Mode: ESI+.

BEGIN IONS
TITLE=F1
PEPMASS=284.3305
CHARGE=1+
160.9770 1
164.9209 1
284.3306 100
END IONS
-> Ion formula probably C19H42N+. This scan alone may not settle the call. Retention 2274 s.

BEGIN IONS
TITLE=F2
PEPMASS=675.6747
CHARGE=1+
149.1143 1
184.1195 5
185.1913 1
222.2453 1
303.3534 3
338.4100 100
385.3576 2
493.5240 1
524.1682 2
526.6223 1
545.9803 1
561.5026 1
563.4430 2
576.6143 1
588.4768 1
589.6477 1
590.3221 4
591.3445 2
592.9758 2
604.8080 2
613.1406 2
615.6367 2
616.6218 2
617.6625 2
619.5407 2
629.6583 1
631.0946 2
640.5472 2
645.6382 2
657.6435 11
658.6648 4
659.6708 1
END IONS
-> Ion formula probably C44H87N2O2+. This scan alone may not settle the call. Some main peaks are unassigned, so the spectrum may be mixed. Retention 2276 s.

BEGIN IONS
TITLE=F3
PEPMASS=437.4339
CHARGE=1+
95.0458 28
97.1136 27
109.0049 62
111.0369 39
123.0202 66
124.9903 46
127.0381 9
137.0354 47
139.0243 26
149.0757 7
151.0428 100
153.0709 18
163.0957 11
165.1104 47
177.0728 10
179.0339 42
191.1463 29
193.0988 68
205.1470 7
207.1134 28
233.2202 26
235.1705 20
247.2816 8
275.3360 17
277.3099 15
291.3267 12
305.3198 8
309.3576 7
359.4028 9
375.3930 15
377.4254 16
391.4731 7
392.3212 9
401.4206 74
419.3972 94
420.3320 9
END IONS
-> Composition C29H57O2+; not identified further. This scan alone may not settle the call. Some main peaks are unassigned, so the spectrum may be mixed. Retention 2280 s.

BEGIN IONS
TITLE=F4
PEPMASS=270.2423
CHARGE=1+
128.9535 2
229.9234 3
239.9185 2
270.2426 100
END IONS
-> Ion formula probably C16H32NO2+. This scan alone may not settle the call. Retention 2283 s.

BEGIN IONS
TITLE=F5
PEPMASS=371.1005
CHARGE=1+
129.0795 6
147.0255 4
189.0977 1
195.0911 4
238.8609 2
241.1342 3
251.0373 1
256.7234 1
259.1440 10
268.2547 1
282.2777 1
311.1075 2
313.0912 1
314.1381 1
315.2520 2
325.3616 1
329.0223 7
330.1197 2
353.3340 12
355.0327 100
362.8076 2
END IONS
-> Reads as siloxane background ion. This scan alone may not settle the call. Confidence 0.93. Retention 2286 s.

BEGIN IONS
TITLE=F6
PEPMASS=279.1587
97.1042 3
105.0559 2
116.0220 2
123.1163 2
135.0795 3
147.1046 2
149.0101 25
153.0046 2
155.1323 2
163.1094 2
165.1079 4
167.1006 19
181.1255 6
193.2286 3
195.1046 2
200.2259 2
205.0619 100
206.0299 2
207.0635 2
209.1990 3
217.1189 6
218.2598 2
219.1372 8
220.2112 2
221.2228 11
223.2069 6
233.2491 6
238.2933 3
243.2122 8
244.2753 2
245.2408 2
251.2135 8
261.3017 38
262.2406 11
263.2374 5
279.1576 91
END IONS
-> Composition C16H23O4+; not identified further. This scan alone may not settle the call. Some main peaks are unassigned, so the spectrum may be mixed. Retention 2292 s.

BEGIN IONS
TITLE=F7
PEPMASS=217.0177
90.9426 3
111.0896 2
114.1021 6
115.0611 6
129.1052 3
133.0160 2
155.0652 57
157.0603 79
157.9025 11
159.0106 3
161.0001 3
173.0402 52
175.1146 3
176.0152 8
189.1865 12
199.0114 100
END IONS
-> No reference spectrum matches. No formula scored well. Retention 2293 s.

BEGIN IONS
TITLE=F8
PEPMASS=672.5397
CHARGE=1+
138.0793 2
281.2105 1
363.3252 7 C24H43O2+
399.3823 1
414.7877 2
459.1612 1
475.4459 52
476.5622 8
489.5559 3
501.5180 12
502.5314 1
549.8654 1
551.3073 2
556.5809 3
557.5139 3
558.8466 2
560.4531 100 C31H62NO7+
561.4858 15 C36H65O4+
585.2812 2
586.6625 2
588.1186 2
600.6270 2
609.5256 2
611.4014 2
612.6093 25
613.5709 17
614.5757 4
617.4700 7
619.3951 2
629.1223 2
637.4129 1
654.6252 4
655.6054 9
657.5595 5
658.7452 2
663.4946 2
END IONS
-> Ion formula probably C38H74NO8+. Confidence 0.55. Retention 2294 s.

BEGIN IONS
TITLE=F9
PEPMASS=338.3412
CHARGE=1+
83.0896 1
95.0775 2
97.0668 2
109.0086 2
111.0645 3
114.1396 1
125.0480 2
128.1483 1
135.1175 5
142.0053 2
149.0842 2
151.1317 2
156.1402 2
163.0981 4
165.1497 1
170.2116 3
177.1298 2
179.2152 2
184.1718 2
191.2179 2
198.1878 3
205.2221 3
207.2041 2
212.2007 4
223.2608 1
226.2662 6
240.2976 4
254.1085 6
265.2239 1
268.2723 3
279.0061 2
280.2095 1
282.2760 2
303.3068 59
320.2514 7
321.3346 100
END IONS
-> Composition C22H44NO+; not identified further. This scan alone may not settle the call. Retention 2308 s.

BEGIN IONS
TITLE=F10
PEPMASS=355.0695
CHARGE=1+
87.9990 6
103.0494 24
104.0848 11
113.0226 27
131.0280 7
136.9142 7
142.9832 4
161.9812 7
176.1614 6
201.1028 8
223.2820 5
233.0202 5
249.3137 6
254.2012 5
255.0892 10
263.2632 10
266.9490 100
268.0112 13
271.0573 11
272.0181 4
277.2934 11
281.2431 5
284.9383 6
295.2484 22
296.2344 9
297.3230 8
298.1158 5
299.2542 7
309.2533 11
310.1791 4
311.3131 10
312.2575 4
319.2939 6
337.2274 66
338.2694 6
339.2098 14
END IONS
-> Reads as siloxane background ion. This scan alone may not settle the call. Confidence 0.93. Retention 2318 s.

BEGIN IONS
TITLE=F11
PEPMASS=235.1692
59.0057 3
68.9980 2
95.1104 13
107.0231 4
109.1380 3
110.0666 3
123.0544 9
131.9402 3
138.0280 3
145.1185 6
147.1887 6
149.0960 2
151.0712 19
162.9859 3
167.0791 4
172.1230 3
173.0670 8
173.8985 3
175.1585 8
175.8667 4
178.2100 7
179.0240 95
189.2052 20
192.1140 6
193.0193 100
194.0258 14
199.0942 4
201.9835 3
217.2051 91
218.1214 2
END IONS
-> Ion formula probably C15H23O2+. This scan alone may not settle the call. Some main peaks are unassigned, so the spectrum may be mixed. Retention 2322 s.

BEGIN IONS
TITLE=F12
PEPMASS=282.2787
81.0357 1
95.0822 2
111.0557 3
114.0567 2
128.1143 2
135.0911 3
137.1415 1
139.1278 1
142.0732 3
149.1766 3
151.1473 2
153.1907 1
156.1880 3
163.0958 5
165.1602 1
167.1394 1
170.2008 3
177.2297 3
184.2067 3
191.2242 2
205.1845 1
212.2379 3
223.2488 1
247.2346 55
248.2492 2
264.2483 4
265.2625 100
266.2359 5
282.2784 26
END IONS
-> Ion formula probably C18H36NO+. Some main peaks are unassigned, so the spectrum may be mixed. Retention 2345 s.

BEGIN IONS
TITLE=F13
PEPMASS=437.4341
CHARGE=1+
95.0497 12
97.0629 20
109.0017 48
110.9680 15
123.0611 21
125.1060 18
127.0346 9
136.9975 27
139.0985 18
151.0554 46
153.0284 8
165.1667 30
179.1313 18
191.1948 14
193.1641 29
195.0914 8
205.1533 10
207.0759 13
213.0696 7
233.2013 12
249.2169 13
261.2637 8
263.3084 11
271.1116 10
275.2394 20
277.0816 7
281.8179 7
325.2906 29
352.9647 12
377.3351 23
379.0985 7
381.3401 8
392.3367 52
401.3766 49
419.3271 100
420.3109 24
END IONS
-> Ion formula probably C29H57O2+. This scan alone may not settle the call. Some main peaks are unassigned, so the spectrum may be mixed. Retention 2347 s.

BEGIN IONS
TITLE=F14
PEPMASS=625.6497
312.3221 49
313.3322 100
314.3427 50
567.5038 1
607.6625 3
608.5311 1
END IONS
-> Ion formula probably C40H83N2O2+. What was isolated is the M+2 isotope of that ion. Confidence 0.77. Retention 2348 s.

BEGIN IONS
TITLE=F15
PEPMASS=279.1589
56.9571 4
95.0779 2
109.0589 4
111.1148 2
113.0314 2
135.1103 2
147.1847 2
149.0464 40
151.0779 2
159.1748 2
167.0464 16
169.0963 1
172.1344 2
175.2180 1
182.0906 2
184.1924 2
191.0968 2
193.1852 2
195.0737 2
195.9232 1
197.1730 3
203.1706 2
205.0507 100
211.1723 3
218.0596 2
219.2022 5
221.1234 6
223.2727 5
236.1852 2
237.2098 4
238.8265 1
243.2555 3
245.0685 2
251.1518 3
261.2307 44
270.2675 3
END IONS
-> Composition C16H23O4+; not identified further. This scan alone may not settle the call. Some main peaks are unassigned, so the spectrum may be mixed. Retention 2354 s.

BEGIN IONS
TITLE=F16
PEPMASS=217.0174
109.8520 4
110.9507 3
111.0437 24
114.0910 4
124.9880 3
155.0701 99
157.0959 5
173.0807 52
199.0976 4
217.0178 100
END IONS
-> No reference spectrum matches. No formula scored well. Low-mass fragments fit 111.0437 C6H7O2+. Retention 2356 s.

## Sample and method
Source: Homo sapiens
Acquired on: LTQ Orbitrap Velos
Method: lipidomics, positive mode
Treatment: MERS-CoV delta35 mutant infection
Time: 0 hours
Material: Calu-3 2B4 cells
Data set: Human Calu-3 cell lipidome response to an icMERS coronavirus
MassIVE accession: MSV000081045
